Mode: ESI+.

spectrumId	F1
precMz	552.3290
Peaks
534.3203 5 C26H49NO8P+ loss of H2O
531.4883 4
498.3144 4
497.2938 5
391.2651 5
323.2106 4
271.0111 5
185.0778 14
184.0764 100 C12H10NO+
171.0788 5 C5H16O4P+
163.0814 5
158.0167 5
149.0635 5
143.0116 4
136.0619 7 C4H10NO4+
133.0639 5 C9H9O+
132.0762 4
126.0032 5
125.1013 4
125.0018 54
111.0819 5 C7H11O+
105.1124 7
104.1088 55
100.1166 4
98.9885 12
87.1021 6
86.0990 72
86.0255 6
Call: Tentatively the lipid PC 18:1;O (C26H50NO9P, [M+H]+). It comes off at 171 s.

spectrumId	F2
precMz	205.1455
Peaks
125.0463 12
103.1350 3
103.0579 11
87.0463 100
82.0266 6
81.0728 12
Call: Tentative composition C10H21O4+. A better scan would help confirm this. Some main peaks are unassigned, so the spectrum may be mixed. It comes off at 173 s.

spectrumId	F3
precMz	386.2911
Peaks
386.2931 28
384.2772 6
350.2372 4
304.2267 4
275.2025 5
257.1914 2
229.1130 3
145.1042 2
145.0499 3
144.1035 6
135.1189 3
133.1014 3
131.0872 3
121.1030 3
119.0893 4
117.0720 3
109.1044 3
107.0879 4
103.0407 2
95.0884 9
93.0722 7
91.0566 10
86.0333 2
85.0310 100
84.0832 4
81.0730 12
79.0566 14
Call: Tentative composition C21H40NO5+. A better scan would help confirm this. Some main peaks are unassigned, so the spectrum may be mixed. It comes off at 173 s.

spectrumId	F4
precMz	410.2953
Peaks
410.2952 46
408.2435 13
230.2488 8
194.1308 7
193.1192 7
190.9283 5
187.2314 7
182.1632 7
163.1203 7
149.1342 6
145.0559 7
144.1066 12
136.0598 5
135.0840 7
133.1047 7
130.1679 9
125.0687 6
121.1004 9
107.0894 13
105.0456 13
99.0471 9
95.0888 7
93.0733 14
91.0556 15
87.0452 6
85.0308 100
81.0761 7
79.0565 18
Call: Fragments with one fitting formula: 149.1342 C11H17+, 87.0452 C4H7O2+. It comes off at 174 s.

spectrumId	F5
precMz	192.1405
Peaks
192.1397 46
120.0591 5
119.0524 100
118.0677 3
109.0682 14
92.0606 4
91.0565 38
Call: Tentative composition C12H18NO+. A better scan would help confirm this. Some main peaks are unassigned, so the spectrum may be mixed. It comes off at 176 s.

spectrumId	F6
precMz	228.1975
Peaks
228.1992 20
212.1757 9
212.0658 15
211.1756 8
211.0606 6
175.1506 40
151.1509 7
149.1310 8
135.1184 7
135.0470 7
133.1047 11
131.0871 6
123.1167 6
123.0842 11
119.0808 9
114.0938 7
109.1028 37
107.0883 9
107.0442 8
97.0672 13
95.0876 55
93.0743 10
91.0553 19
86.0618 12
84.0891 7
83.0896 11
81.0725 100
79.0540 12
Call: Ion formula C13H26NO2+; adduct and structure open. A better scan would help confirm this. Some main peaks are unassigned, so the spectrum may be mixed. It comes off at 177 s.

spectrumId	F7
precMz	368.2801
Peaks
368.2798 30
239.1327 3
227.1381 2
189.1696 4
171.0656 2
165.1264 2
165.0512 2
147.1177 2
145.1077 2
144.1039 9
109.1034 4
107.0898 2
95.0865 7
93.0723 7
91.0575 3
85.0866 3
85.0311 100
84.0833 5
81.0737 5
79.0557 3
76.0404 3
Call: Ion formula C21H38NO4+; adduct and structure open. A better scan would help confirm this. Some main peaks are unassigned, so the spectrum may be mixed. It comes off at 177 s.

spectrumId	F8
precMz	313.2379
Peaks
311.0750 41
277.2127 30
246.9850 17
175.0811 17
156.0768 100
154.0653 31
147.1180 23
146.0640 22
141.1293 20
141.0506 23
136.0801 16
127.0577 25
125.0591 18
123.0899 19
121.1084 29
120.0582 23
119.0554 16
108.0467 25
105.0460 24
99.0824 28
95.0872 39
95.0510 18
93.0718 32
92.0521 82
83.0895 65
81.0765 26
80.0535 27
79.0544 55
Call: Tentative composition C18H33O4+. Some main peaks are unassigned, so the spectrum may be mixed. It comes off at 178 s.

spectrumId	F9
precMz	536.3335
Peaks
536.3298 2 precursor
534.3165 3
519.3265 5
518.3250 20 C26H49NO7P+ loss of H2O
259.1188 2
186.0764 3
185.0791 7
184.0743 100
166.0652 2
143.0137 4
125.0018 52
118.0744 5
105.1110 2
104.1083 30 C5H14NO+
98.9863 8
95.0888 3
93.0718 5
91.0557 3
86.0983 61
84.0871 2
81.0726 3
81.0394 2
79.0561 3
Call: Likely formula C26H50NO8P ([M+H]+, ion C26H51NO8P+). Likely class: Glycerophospholipids. It comes off at 178 s.

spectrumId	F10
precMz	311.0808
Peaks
311.0818 16 precursor
295.2264 17
245.1042 22 C12H13N4O2+ loss of H2O2S
229.0446 9
210.0795 9
201.1662 9
173.0600 19
171.1227 11
161.0578 12
157.0996 9
156.0776 87 C6H10N3O2+
156.0137 33
154.0596 9 C6H8N3O2+
149.0096 10
145.0636 12
142.0496 9 C6H8NO3+
129.0708 16 C10H9+
125.0571 25 C2H9N2O4+
124.0518 27
110.0390 11
108.0463 100
100.0653 9
92.0520 61 C3H10NS+
91.9767 12
89.0760 10
86.0980 9
81.0754 9
80.0575 14
Call: Tentatively Sulfadimethoxine, COc1cc(NS(=O)(=O)c2ccc(N)cc2)nc(OC)n1 (C12H14N4O4S, [M+H]+). It comes off at 179 s.
Ranked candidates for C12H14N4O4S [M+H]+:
  Sulfadimethoxine, COc1cc(NS(=O)(=O)c2ccc(N)cc2)nc(OC)n1: 69%
  sulphamoprine, COc1cc(OC)nc(NS(=O)(=O)c2ccc(N)cc2)n1: 21%
  Sulfadoxine, COc1ncnc(NS(=O)(=O)c2ccc(N)cc2)c1OC: 5%
  not listed: 5%

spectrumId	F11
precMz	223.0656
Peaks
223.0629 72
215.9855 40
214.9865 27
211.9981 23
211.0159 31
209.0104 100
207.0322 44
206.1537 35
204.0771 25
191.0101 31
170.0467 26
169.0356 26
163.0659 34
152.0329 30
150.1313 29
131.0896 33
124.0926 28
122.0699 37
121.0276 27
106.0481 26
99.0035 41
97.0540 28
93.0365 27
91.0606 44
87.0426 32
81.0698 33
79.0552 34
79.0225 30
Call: Tentative composition C9H19S3+. A better scan would help confirm this. Some main peaks are unassigned, so the spectrum may be mixed. It comes off at 181 s.

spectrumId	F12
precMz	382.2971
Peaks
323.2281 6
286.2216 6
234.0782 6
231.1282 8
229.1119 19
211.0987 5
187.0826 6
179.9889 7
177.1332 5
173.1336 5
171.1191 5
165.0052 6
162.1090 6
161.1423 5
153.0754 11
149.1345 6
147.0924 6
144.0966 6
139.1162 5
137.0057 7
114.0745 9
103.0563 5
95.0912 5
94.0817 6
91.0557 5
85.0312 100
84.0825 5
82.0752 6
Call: Ion formula C22H40NO4+; adduct and structure open. A better scan would help confirm this. Some main peaks are unassigned, so the spectrum may be mixed. It comes off at 182 s.

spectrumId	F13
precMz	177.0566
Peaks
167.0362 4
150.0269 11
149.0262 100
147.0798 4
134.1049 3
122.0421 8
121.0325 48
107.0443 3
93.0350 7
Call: Tentative composition C10H9O3+. A better scan would help confirm this. Some main peaks are unassigned, so the spectrum may be mixed. It comes off at 183 s.

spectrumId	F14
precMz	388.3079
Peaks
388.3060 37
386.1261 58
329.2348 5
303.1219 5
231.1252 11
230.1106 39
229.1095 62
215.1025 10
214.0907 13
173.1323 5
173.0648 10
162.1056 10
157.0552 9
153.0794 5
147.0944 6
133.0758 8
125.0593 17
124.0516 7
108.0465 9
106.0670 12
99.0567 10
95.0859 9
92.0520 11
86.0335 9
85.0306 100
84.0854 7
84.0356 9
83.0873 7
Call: Tentative composition C21H42NO5+. A better scan would help confirm this. Some main peaks are unassigned, so the spectrum may be mixed. It comes off at 185 s.

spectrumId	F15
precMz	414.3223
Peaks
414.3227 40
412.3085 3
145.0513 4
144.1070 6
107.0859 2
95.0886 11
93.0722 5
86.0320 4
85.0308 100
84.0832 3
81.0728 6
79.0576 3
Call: Tentative composition C23H44NO5+. A better scan would help confirm this. Some main peaks are unassigned, so the spectrum may be mixed. It comes off at 187 s.

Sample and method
Organism: Mus musculus
Mass spectrometer: maXis
Material: heart tissue
Health: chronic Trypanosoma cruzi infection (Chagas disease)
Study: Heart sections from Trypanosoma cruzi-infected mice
